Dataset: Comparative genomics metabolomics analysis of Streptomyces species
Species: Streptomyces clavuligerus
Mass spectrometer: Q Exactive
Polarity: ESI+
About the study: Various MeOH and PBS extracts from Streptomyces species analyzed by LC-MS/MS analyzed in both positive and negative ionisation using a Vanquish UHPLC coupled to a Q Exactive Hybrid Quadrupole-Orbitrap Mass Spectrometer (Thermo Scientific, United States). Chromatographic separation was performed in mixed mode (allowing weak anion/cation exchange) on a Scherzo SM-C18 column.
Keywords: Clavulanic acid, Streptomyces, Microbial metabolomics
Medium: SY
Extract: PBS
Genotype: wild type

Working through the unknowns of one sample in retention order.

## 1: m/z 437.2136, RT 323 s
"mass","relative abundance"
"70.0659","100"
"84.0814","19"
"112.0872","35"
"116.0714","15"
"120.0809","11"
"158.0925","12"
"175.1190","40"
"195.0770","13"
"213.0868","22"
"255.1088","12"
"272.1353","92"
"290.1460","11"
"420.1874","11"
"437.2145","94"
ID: Tentatively Arg-Asp-Phe, NC(N)=NCCCC(N)C(=O)NC(CC(=O)O)C(=O)NC(Cc1ccccc1)C(=O)O or a related isomer (C19H28N6O6, [M+H]+). Likely class: Polypeptides.
Ranked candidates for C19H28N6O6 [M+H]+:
Arg-Asp-Phe, NC(N)=NCCCC(N)C(=O)NC(CC(=O)O)C(=O)NC(Cc1ccccc1)C(=O)O 0.35
none of these 0.65
Peak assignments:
437.2145 precursor
420.1874 C19H26N5O6+ (loss of NH3)
290.1460 C10H20N5O5+
272.1353 C10H18N5O4+
255.1088 C10H15N4O4+
213.0868 C9H13N2O4+
195.0770 C9H11N2O3+
175.1190 C6H15N4O2+
158.0925 C6H12N3O2+
120.0809 C8H10N+
116.0714 C5H10NO2+
112.0872 C5H10N3+
84.0814 C5H10N+
70.0659 C4H8N+

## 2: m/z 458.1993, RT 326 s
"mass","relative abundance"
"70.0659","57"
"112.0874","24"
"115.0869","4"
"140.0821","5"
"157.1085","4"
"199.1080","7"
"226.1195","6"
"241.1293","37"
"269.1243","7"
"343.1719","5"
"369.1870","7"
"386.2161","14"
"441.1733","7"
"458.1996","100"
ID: Losses from the precursor: NH3 to 441.1733. By mass alone: 157.1085 C6H13N4O+, 140.0821 C6H10N3O+, 115.0869 C5H11N2O+, 112.0874 C5H10N3+. Formula: undetermined. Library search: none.

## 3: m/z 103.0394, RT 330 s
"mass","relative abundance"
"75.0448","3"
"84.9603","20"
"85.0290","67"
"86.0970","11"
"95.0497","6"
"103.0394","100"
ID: Losses from the precursor: H2O to 85.0290. By mass alone: 85.0290 C4H5O2+. Formula: undetermined. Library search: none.

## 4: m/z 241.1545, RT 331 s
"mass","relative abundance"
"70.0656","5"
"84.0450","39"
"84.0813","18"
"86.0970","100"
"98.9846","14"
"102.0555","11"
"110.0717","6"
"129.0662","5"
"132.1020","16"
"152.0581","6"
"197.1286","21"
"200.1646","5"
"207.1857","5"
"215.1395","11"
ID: Best ion formula, uncertain: C12H21N2O3+. This ion alone may not settle the call.
Peak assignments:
215.1395 C10H19N2O3+ (loss of C2H2)
197.1286 C10H17N2O2+ (loss of C2H4O)
132.1020 C6H14NO2+
129.0662 C5H9N2O2+
102.0555 C4H8NO2+
86.0970 C5H12N+
84.0813 C5H10N+
84.0450 C4H6NO+
70.0656 C4H8N+

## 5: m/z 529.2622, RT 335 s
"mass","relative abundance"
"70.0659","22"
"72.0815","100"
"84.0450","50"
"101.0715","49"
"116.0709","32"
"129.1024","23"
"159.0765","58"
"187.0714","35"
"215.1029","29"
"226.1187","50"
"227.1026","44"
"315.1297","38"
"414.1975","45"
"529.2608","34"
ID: Best ion formula, uncertain: C22H37N6O9+. The call may need more than this one scan.
Peak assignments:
529.2608 precursor
315.1297 C12H19N4O6+
227.1026 C10H15N2O4+
226.1187 C10H16N3O3+
215.1029 C9H15N2O4+
187.0714 C7H11N2O4+
159.0765 C6H11N2O3+
129.1024 C6H13N2O+
116.0709 C5H10NO2+
101.0715 C4H9N2O+
84.0450 C4H6NO+
72.0815 C4H10N+
70.0659 C4H8N+

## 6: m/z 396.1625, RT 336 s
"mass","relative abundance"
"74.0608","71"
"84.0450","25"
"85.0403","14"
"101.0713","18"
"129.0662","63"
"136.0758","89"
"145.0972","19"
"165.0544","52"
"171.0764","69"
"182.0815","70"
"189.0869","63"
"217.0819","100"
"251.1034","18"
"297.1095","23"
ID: Best ion formula, uncertain: C17H27NNaO8+. This ion alone may not settle the call.

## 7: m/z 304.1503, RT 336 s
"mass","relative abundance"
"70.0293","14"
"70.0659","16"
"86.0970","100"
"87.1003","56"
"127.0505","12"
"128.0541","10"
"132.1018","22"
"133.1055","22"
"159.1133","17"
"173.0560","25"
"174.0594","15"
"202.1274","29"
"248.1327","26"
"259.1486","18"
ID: Ion C12H22N3O6+, likely [M+H]+ of C12H21N3O6; structure open. Likely class: Carboxylic acids and derivatives.
Ranked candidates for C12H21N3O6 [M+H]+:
Gly-Asp-Leu, CC(C)CC(NC(=O)C(CC(=O)O)NC(=O)CN)C(=O)O 0.14
Asp-Gly-Leu, CC(C)CC(NC(=O)CNC(=O)C(N)CC(=O)O)C(=O)O 0.12
Gly-Asp-Ile, CCC(C)C(NC(=O)C(CC(=O)O)NC(=O)CN)C(=O)O 0.09
Asp-Gly-Ile, CCC(C)C(NC(=O)CNC(=O)C(N)CC(=O)O)C(=O)O 0.08
Leu-Gly-Asp, CC(C)CC(N)C(=O)NCC(=O)NC(CC(=O)O)C(=O)O 0.05
none of these 0.52
Peak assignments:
173.0560 C6H9N2O4+
159.1133 C7H15N2O2+
132.1018 C6H14NO2+
127.0505 C5H7N2O2+
86.0970 C5H12N+
70.0659 C4H8N+
70.0293 C3H4NO+

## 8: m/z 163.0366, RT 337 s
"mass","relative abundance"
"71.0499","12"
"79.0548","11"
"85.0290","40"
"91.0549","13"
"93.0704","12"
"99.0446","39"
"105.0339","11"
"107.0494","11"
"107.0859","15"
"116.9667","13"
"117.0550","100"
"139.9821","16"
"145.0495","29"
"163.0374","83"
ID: By mass alone: 107.0494 C7H7O+, 99.0446 C5H7O2+, 91.0549 C7H7+, 85.0290 C4H5O2+, 79.0548 C6H7+. Formula: undetermined. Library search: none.

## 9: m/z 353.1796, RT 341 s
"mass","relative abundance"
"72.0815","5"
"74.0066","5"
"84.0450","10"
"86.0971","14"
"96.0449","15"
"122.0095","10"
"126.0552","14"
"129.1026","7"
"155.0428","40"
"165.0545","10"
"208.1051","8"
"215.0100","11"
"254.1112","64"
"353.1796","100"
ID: Best ion formula, uncertain: C14H26N4NaO5+.
Peak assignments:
353.1796 precursor
254.1112 C9H17N3NaO4+ (loss of C5H9NO)
165.0545 C9H9O3+
155.0428 C4H8N2NaO3+
129.1026 C6H13N2O+
126.0552 C6H8NO2+
122.0095 C2H4NO5+
96.0449 C5H6NO+
86.0971 C5H12N+
84.0450 C4H6NO+
72.0815 C4H10N+

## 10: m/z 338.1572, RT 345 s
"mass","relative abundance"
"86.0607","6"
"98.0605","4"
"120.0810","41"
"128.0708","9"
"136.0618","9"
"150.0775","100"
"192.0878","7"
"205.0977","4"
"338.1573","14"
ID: Ion C13H20N7O4+, likely [M+H]+ of C13H19N7O4; structure open. Likely class: Purine nucleosides.
Peak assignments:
338.1573 precursor
192.0878 C8H10N5O+
150.0775 C6H8N5+
136.0618 C5H6N5+
128.0708 C6H10NO2+
120.0810 C8H10N+
98.0605 C5H8NO+
86.0607 C4H8NO+

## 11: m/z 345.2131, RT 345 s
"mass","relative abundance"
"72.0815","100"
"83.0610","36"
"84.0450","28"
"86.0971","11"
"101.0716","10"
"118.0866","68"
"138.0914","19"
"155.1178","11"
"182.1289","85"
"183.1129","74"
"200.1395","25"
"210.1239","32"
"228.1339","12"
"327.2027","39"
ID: Tentatively Gln-Val-Val, CC(C)C(NC(=O)C(NC(=O)C(N)CCC(N)=O)C(C)C)C(=O)O or a related isomer (C15H28N4O5, [M+H]+). Likely class: Polypeptides.
Ranked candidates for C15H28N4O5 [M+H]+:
Gln-Val-Val, CC(C)C(NC(=O)C(NC(=O)C(N)CCC(N)=O)C(C)C)C(=O)O 0.39
none of these 0.61
Peak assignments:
327.2027 C15H27N4O4+ (loss of H2O)
228.1339 C10H18N3O3+
210.1239 C10H16N3O2+
200.1395 C9H18N3O2+
183.1129 C9H15N2O2+
182.1289 C9H16N3O+
155.1178 C8H15N2O+
138.0914 C8H12NO+
118.0866 C5H12NO2+
101.0716 C4H9N2O+
86.0971 C5H12N+
84.0450 C4H6NO+
83.0610 C4H7N2+
72.0815 C4H10N+

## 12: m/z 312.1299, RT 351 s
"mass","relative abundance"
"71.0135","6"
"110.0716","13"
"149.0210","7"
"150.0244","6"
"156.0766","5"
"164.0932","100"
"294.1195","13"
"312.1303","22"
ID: Losses from the precursor: H2O to 294.1195. Formula candidates: C12H18N5O5+ (score 0.83, explains 66%). The first would be C12H17N5O5 as [M+H]+. If C12H18N5O5+: main product ions: 294.1195 C12H16N5O4+, 164.0932 C7H10N5+, 156.0766 C6H10N3O2+, 110.0716 C5H8N3+, 71.0135 C3H3O2+. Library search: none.

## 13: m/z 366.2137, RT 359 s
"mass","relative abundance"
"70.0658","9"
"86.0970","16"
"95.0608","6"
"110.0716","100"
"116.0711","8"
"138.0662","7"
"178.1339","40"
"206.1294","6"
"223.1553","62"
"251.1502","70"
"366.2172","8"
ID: Ion C17H28N5O4+, likely [M+H]+ of C17H27N5O4; structure open. Likely class: Carboxylic acids and derivatives.
Ranked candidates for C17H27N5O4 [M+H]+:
CCC(C)C(NC(=O)C(N)Cc1cnc[nH]1)C(=O)N1CCCC1C(=O)O 0.17
CC(C)CC(NC(=O)C(N)Cc1cnc[nH]1)C(=O)N1CCCC1C(=O)O 0.16
none of these 0.67
Peak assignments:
366.2172 precursor
251.1502 C12H19N4O2+
223.1553 C11H19N4O+
206.1294 C11H16N3O+
178.1339 C10H16N3+
138.0662 C6H8N3O+
116.0711 C5H10NO2+
110.0716 C5H8N3+
95.0608 C5H7N2+
86.0970 C5H12N+
70.0658 C4H8N+

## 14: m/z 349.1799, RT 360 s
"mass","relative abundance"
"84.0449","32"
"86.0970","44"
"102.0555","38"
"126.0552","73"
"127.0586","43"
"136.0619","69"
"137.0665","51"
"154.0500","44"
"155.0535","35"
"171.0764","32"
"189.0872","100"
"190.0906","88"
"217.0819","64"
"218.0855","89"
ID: By mass alone: 171.0764 C7H11N2O3+, 136.0619 C5H6N5+, 126.0552 C6H8NO2+, 102.0555 C4H8NO2+, 86.0970 C5H12N+, 84.0449 C4H6NO+. Often a marker: 136.0619 (protonated adenine), 86.0970 (leucine or isoleucine immonium), 84.0449 (glutamate or glutamine fragment); isomers are possible. Formula: undetermined. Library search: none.

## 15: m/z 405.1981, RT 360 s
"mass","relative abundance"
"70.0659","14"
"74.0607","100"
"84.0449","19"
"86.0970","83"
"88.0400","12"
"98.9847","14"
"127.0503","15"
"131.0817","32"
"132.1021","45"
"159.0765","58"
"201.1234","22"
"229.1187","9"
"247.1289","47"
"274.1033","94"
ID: Best ion formula, uncertain: C16H29N4O8+. The call may need more than this one scan.
Peak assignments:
274.1033 C10H16N3O6+
247.1289 C10H19N2O5+
229.1187 C10H17N2O4+
201.1234 C9H17N2O3+
159.0765 C6H11N2O3+
132.1021 C6H14NO2+
131.0817 C5H11N2O2+
127.0503 C5H7N2O2+
88.0400 C3H6NO2+
86.0970 C5H12N+
84.0449 C4H6NO+
74.0607 C3H8NO+
70.0659 C4H8N+

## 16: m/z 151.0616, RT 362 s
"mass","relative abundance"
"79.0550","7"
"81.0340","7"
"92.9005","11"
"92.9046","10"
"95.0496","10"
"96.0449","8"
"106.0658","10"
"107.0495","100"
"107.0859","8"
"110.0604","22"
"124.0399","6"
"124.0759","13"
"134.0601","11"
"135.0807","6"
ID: Best ion formula, uncertain: C6H7N4O+. Much of the strong signal is not assigned to this ion.

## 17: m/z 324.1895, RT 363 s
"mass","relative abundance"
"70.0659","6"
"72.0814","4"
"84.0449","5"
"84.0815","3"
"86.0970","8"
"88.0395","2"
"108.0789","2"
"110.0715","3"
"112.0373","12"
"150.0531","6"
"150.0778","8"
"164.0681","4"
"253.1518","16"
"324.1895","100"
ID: Ion C14H27N3NaO4+, likely [M+Na]+ of C14H27N3O4; structure open. This ion alone may not settle the call.
Peak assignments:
324.1895 precursor
164.0681 C7H11NNaO2+
150.0531 C6H9NNaO2+
112.0373 C3H7NNaO2+
110.0715 C5H8N3+
108.0789 C5H11NNa+
88.0395 C3H6NO2+
86.0970 C5H12N+
84.0815 C5H10N+
84.0449 C4H6NO+
72.0814 C4H10N+
70.0659 C4H8N+

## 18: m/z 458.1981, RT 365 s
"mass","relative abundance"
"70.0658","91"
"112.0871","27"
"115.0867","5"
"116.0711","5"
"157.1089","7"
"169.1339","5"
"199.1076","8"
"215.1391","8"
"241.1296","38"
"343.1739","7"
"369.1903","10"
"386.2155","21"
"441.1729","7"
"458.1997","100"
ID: By mass alone: 169.1339 C9H17N2O+, 157.1089 C6H13N4O+, 116.0711 C5H10NO2+, 115.0867 C5H11N2O+, 112.0871 C5H10N3+. Formula: undetermined. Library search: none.

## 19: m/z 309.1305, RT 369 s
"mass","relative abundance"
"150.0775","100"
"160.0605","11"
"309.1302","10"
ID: Ion C12H17N6O4+, likely [M+H]+ of C12H16N6O4; structure open.
Peak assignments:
309.1302 precursor
160.0605 C6H10NO4+
150.0775 C6H8N5+

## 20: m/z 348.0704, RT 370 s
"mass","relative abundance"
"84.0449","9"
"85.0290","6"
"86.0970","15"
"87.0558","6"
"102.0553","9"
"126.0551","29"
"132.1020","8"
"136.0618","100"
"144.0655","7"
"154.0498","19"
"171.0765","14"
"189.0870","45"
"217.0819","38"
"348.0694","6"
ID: Tentatively adenosine 5'-monophosphate, Nc1ncnc2c1ncn2C1OC(COP(=O)(O)O)C(O)C1O or a related isomer (C10H14N5O7P, [M+H]+). Likely class: Purine nucleotides.
Ranked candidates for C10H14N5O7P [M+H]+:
adenosine 5'-monophosphate, Nc1ncnc2c1ncn2C1OC(COP(=O)(O)O)C(O)C1O 0.30
2'-Adenylic acid, Nc1ncnc2c1ncn2C1OC(CO)C(O)C1OP(=O)(O)O 0.06
3'-AMP, Nc1ncnc2c1ncn2C1OC(CO)C(OP(=O)(O)O)C1O 0.03
2'-Deoxyguanosine 5'-monophosphate, Nc1nc(O)c2ncn(C3CC(O)C(COP(=O)(O)O)O3)c2n1 0.03
none of these 0.58
Peak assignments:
348.0694 precursor
189.0870 C7H13N2O4+
171.0765 C7H11N2O3+
144.0655 C6H10NO3+
136.0618 C5H6N5+
126.0551 C6H8NO2+
102.0553 C4H8NO2+
87.0558 C3H7N2O+
86.0970 C5H12N+
85.0290 C4H5O2+
84.0449 C4H6NO+

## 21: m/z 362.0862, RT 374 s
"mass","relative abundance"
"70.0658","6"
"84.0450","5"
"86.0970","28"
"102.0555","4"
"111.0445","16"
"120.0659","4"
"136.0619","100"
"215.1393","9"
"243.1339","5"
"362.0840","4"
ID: Ion C11H17N5O7P+, likely [M+H]+ of C11H16N5O7P; structure open.
Ranked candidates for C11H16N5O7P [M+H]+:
COP(=O)(O)OCC1OC(n2cnc3c(N)ncnc32)C(O)C1O 0.21
2'-O-methyladenosine 5'-monophosphate, COC1C(O)C(COP(=O)(O)O)OC1n1cnc2c(N)ncnc21 0.04
none of these 0.75
Peak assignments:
362.0840 precursor
136.0619 C5H6N5+
120.0659 C4H10NO3+
111.0445 C6H7O2+
102.0555 C4H8NO2+
86.0970 C5H12N+
84.0450 C4H6NO+
70.0658 C4H8N+

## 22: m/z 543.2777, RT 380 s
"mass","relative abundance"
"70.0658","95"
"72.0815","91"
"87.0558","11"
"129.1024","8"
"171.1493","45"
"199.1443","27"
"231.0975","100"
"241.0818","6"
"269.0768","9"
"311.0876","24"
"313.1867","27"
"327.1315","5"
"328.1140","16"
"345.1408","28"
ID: By mass alone: 171.1493 C9H19N2O+, 129.1024 C6H13N2O+, 87.0558 C3H7N2O+. Formula: undetermined. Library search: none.

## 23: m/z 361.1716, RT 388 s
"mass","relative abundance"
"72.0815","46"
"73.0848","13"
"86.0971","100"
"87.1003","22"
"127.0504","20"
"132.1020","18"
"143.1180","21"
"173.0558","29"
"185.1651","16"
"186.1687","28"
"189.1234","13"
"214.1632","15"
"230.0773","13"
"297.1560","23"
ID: Ion C14H25N4O7+, likely [M+H]+ of C14H24N4O7; structure open.
Peak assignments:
297.1560 C13H21N4O4+ (loss of CH2O2 + H2O)
230.0773 C8H12N3O5+
189.1234 C8H17N2O3+
185.1651 C10H21N2O+
173.0558 C6H9N2O4+
143.1180 C7H15N2O+
132.1020 C6H14NO2+
127.0504 C5H7N2O2+
86.0971 C5H12N+
72.0815 C4H10N+

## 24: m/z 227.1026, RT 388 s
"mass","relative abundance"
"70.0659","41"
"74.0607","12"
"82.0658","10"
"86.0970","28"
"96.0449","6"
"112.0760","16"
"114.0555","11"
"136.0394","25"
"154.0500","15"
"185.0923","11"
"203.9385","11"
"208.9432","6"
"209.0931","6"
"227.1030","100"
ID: Ion C10H15N2O4+, likely [M+H]+ of C10H14N2O4; structure open.
Peak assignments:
227.1030 precursor
209.0931 C10H13N2O3+ (loss of H2O)
185.0923 C8H13N2O3+ (loss of C2H2O)
154.0500 C7H8NO3+ (loss of C3H7NO)
136.0394 C7H6NO2+ (loss of C3H9NO2)
114.0555 C5H8NO2+
112.0760 C6H10NO+
96.0449 C5H6NO+
86.0970 C5H12N+
82.0658 C5H8N+
74.0607 C3H8NO+
70.0659 C4H8N+

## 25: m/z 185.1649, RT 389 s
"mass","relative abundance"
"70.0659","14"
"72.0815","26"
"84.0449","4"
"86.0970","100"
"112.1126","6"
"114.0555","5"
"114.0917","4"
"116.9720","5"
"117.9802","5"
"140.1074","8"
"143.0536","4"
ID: Best ion formula, uncertain: C10H21N2O+. Likely class: Carboxylic acids and derivatives.
Peak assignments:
140.1074 C8H14NO+ (loss of C2H7N)
114.0917 C6H12NO+ (loss of C4H9N)
112.1126 C7H14N+ (loss of C3H7NO)
86.0970 C5H12N+ (loss of C5H9NO)
84.0449 C4H6NO+
72.0815 C4H10N+
70.0659 C4H8N+

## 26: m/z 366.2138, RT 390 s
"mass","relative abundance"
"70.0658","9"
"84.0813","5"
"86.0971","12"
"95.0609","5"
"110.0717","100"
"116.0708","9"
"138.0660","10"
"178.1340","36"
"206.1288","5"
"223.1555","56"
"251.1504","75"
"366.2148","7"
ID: Ion C17H28N5O4+, likely [M+H]+ of C17H27N5O4; structure open. Likely class: Carboxylic acids and derivatives.
Ranked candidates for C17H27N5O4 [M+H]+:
CCC(C)C(NC(=O)C(N)Cc1cnc[nH]1)C(=O)N1CCCC1C(=O)O 0.17
CC(C)CC(NC(=O)C(N)Cc1cnc[nH]1)C(=O)N1CCCC1C(=O)O 0.16
none of these 0.67
Peak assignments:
366.2148 precursor
251.1504 C12H19N4O2+
223.1555 C11H19N4O+
206.1288 C11H16N3O+
178.1340 C10H16N3+
138.0660 C6H8N3O+
116.0708 C5H10NO2+
110.0717 C5H8N3+
95.0609 C5H7N2+
86.0971 C5H12N+
84.0813 C5H10N+
70.0658 C4H8N+

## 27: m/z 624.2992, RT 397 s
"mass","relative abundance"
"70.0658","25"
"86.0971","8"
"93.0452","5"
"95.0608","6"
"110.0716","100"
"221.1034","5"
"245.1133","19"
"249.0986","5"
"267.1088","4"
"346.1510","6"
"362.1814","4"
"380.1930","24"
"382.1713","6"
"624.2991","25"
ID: Ion C27H42N7O10+, likely [M+H]+ of C27H41N7O10; structure open.
Ranked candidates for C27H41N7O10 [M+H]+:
CCC(C)C(NC(=O)C(Cc1cnc[nH]1)NC(=O)CCC(N)C(=O)O)C(=O)N1CCCC1C(=O)NC(CCC(=O)O)C(=O)O (in silico) 0.11
none of these 0.89
Peak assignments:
624.2991 precursor
382.1713 C15H28NO10+
362.1814 C16H28NO8+
249.0986 C11H13N4O3+
245.1133 C10H17N2O5+
110.0716 C5H8N3+
95.0608 C5H7N2+
93.0452 C5H5N2+
86.0971 C5H12N+
70.0658 C4H8N+

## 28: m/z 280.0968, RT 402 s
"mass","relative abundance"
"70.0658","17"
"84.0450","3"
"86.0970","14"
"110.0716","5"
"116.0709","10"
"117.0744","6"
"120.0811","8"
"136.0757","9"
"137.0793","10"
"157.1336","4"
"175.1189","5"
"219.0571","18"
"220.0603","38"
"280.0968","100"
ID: By mass alone: 157.1336 C8H17N2O+, 116.0709 C5H10NO2+, 110.0716 C5H8N3+, 86.0970 C5H12N+, 84.0450 C4H6NO+. Often a marker: 86.0970 (leucine or isoleucine immonium); isomers are possible. Formula: undetermined. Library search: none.

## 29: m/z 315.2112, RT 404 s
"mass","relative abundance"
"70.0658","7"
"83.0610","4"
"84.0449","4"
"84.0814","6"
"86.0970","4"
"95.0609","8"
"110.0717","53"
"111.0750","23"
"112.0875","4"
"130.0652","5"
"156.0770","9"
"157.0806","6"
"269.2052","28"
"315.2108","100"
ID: The ion is C15H28N3O4+. What was isolated is the M+1 isotope of that ion.
